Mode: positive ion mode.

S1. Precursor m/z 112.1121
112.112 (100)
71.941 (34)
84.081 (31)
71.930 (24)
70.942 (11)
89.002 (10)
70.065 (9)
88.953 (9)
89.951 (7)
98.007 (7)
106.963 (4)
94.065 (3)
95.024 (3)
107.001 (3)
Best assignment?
Precursor loses C2H4 to 84.081, C3H6 to 70.065. Composition C7H14N+; not identified further. Another ion of the same compound would help confirm this. tR 442 s.

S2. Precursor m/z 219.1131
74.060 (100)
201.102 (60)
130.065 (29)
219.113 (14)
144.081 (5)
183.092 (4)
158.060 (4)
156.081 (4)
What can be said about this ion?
Precursor loses H2O to 201.102. Tentatively 2-(2-hydroxyethylamino)-1-(1H-indol-3-yl)ethanone, O=C(CNCCO)c1c[nH]c2ccccc12 (C12H14N2O2, [M+H]+). tR 444 s.
Ranked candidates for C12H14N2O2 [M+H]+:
  2-(2-hydroxyethylamino)-1-(1H-indol-3-yl)ethanone, O=C(CNCCO)c1c[nH]c2ccccc12: 64%
  something else: 36%

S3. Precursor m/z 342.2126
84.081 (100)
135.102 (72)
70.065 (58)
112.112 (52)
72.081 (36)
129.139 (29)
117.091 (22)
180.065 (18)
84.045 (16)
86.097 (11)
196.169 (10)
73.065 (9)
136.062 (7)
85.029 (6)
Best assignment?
Low-mass fragments fit 135.102 C6H15O3+, 84.081 C5H10N+, 70.065 C4H8N+. Often a marker: 84.081 (lysine or pipecolate immonium), 70.065 (proline immonium); isomers are possible. Candidate ion formulas, none certain: C14H32NO8+, score 0.36; C15H28N5O4+, score 0.12. tR 446 s.

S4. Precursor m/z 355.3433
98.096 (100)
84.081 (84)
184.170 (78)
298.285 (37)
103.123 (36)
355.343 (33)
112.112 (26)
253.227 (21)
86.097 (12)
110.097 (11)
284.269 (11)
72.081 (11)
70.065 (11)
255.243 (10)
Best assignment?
Best ion formula, uncertain: C20H43N4O+. tR 448 s.

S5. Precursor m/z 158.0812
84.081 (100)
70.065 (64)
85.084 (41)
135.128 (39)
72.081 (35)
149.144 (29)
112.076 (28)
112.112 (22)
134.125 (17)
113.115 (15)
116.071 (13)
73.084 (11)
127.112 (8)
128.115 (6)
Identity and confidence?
Precursor loses C2H2O to 116.071, CH2O2 to 112.076, C2H2O3 to 84.081, C3H2O3 to 72.081. [M+H]+ of C7H11NO3; a weak lead is N-acetylproline, CC(=O)N1CCCC1C(=O)O or something close to it. tR 448 s.
Ranked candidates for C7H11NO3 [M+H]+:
  N-acetylproline, CC(=O)N1CCCC1C(=O)O: 46%
  something else: 54%

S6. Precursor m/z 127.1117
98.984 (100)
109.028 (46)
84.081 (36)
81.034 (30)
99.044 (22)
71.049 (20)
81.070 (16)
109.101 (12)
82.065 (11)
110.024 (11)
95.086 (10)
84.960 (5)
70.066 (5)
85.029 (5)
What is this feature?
Precursor loses H2O to 109.101, CH4O to 95.086, C2H6O to 81.070, C4H8 to 71.049. Low-mass fragments fit 84.081 C5H10N+, 81.070 C6H9+, 71.049 C4H7O+. Often a marker: 84.081 (lysine or pipecolate immonium); isomers are possible. tR 449 s.

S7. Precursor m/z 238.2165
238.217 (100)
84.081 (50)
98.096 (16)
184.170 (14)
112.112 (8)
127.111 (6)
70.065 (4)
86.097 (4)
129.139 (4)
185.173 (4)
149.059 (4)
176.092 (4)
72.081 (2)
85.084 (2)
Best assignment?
Best ion formula, uncertain: C15H28NO+. tR 450 s.

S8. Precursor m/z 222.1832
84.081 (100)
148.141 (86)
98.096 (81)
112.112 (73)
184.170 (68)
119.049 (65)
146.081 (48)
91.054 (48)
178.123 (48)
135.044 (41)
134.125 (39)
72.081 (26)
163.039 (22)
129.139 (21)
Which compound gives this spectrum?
Low-mass fragments fit 112.112 C7H14N+, 98.096 C6H12N+, 84.081 C5H10N+. Often a marker: 84.081 (lysine or pipecolate immonium); isomers are possible. tR 450 s.

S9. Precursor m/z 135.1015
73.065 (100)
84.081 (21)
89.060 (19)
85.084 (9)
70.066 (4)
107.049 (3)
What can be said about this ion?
Precursor loses C2H6O to 89.060. Low-mass fragments fit 89.060 C4H9O2+, 84.081 C5H10N+, 73.065 C4H9O+. Often a marker: 89.060 (polyethylene glycol unit), 84.081 (lysine or pipecolate immonium); isomers are possible. tR 451 s.

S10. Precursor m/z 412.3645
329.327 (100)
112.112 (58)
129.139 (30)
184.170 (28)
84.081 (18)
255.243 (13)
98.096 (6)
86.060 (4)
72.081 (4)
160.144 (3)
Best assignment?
Low-mass fragments fit 129.139 C7H17N2+, 112.112 C7H14N+, 84.081 C5H10N+. Often a marker: 84.081 (lysine or pipecolate immonium); isomers are possible. Candidate ion formulas, none certain: C22H46N5O2+, score 0.09. tR 453 s.

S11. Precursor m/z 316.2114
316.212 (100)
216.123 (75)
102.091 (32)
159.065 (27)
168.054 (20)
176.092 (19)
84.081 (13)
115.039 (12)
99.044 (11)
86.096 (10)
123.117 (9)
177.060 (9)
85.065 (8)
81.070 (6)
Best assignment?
Tentatively COC(=O)CCC(=O)OCCN1C(C)(C)CC(O)CC1(C)C (C16H29NO5, [M+H]+). tR 453 s.
Ranked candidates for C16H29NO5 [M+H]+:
  COC(=O)CCC(=O)OCCN1C(C)(C)CC(O)CC1(C)C: 62%
  C=C(CC(=O)OC)OOCCN1C(C)(C)CC(O)CC1(C)C: 6%
  COC(=O)CCC(=O)OCCN1C(C)(C)CCC(O)C1(C)C: 3%
  something else: 29%

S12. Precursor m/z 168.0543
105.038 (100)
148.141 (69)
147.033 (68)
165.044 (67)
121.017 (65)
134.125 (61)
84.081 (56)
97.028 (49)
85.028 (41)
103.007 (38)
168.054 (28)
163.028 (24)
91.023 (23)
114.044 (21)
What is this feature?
Low-mass fragments fit 97.028 C5H5O2+. tR 454 s.

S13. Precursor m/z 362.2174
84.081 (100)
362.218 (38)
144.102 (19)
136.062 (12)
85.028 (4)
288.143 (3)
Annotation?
Low-mass fragments fit 144.102 C7H14NO2+, 84.081 C5H10N+. Often a marker: 84.081 (lysine or pipecolate immonium); isomers are possible. Candidate ion formulas, none certain: C17H32NO7+, score 0.73. tR 454 s.

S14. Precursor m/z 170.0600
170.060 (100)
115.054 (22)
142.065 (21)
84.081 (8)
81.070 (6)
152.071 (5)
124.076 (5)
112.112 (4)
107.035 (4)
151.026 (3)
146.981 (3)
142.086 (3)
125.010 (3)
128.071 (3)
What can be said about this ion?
Precursor loses CO to 142.065. Ion C11H8NO+, likely [M+H]+ of C11H7NO; structure open. tR 455 s.

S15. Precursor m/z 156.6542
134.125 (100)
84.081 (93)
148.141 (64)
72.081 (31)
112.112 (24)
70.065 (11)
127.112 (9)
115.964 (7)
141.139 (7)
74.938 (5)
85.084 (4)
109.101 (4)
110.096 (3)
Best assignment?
Unassigned. tR 456 s.

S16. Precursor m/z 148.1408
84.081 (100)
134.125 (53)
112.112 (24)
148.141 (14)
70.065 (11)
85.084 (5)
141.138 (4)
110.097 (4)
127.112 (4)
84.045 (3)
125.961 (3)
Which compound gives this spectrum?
Unknown. tR 456 s.

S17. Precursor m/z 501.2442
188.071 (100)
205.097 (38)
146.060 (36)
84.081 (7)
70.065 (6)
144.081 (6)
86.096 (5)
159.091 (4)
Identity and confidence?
Best ion formula, uncertain: C24H33N6O6+. This spectrum alone may not be enough to confirm it. tR 456 s.

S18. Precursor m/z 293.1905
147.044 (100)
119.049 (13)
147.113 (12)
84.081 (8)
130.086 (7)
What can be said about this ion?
Low-mass fragments fit 147.113 C6H15N2O2+, 130.086 C6H12NO2+, 84.081 C5H10N+. tR 457 s.

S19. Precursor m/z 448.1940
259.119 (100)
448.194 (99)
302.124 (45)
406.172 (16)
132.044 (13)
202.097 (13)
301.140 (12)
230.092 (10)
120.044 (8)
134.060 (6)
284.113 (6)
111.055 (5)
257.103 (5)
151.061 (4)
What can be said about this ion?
Tentatively NC1=NC2NCC(CNc3ccc(C(=O)NC(CCC(=O)O)C(=O)O)cc3)NC2C(=O)N1 (C19H25N7O6, [M+H]+). tR 457 s.
Ranked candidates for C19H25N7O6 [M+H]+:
  NC1=NC2NCC(CNc3ccc(C(=O)NC(CCC(=O)O)C(=O)O)cc3)NC2C(=O)N1: 59%
  something else: 41%

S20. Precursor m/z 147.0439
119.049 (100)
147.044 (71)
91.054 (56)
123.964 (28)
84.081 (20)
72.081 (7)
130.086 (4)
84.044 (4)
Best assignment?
Precursor loses CO to 119.049. Low-mass fragments fit 91.054 C7H7+, 84.081 C5H10N+, 72.081 C4H10N+. Often a marker: 91.054 (benzyl or tropylium), 84.081 (lysine or pipecolate immonium); isomers are possible. tR 459 s.

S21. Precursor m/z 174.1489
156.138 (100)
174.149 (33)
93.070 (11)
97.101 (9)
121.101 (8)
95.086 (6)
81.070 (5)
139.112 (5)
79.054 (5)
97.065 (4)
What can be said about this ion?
Precursor loses H2O to 156.138. Tentatively 9-aminononanoic acid, NCCCCCCCCC(=O)O (C9H19NO2, [M+H]+). tR 461 s.
Ranked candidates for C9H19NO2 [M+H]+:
  9-aminononanoic acid, NCCCCCCCCC(=O)O: 66%
  something else: 34%

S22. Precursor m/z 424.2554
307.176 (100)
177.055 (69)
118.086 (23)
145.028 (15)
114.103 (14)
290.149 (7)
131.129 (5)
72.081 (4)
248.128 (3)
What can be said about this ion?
Best ion formula, uncertain: C20H34N5O5+. Another ion of the same compound would help confirm this. tR 461 s.

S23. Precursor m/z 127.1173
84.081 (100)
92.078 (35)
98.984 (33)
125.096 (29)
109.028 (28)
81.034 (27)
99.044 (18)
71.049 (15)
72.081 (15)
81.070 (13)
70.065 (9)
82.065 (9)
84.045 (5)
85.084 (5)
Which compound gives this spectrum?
Not annotated. tR 463 s.

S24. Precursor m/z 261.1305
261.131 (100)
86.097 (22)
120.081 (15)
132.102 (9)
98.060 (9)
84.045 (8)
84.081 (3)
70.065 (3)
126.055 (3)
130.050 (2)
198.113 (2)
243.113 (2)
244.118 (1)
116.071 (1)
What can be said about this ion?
Low-mass fragments fit 132.102 C6H14NO2+, 120.081 C8H10N+, 86.097 C5H12N+. Often a marker: 120.081 (phenylalanine immonium), 86.097 (leucine or isoleucine immonium); isomers are possible. tR 465 s.

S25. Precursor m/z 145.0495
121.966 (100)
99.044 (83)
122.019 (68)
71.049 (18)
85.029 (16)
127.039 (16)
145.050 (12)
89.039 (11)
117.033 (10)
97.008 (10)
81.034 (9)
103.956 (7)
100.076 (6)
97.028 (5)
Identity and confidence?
Precursor loses H2O to 127.039, CH2O2 to 99.044, C2H4O2 to 85.029, C2H2O3 to 71.049. Composition C6H9O4+; not identified further. Some main peaks are unassigned, so the spectrum may be mixed. tR 466 s.

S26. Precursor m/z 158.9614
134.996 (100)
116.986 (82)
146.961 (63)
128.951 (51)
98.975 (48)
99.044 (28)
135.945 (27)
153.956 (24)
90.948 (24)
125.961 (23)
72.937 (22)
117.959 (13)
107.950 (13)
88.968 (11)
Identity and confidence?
Likely inorganic or metal-containing ion. tR 466 s.

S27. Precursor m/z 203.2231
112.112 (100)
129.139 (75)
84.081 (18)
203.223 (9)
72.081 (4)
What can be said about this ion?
[M+H]+ of C10H26N4: Spermine, NCCCNCCCCNCCCN. Some main peaks are unassigned, so the spectrum may be mixed. tR 466 s.

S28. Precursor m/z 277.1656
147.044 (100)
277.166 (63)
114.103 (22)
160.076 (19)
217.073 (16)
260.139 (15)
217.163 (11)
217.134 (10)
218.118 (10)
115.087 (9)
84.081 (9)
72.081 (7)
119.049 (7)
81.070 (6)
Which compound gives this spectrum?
Precursor loses NH3 to 260.139. [M+H]+ of C14H20N4O2, probably Coumaroyl agmatine, NC(N)=NCCCCNC(=O)C=Cc1ccc(O)cc1. Likely class: Cinnamic acids and derivatives. tR 468 s.
Ranked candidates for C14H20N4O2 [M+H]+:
  Coumaroyl agmatine, NC(N)=NCCCCNC(=O)C=Cc1ccc(O)cc1: 77%
  something else: 23%

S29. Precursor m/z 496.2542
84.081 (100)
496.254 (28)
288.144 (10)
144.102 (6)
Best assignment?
Best ion formula, uncertain: C25H38NO9+. tR 470 s.

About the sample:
Species: Solanum lycopersicum
MS platform: Q Exactive
Preparation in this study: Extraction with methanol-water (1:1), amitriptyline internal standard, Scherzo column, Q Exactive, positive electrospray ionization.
Time: 48h
Method: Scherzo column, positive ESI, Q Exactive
Extract: methanol-water (1:1)
Material: Seedling
Study: Tomato Endophyte Positive Mode
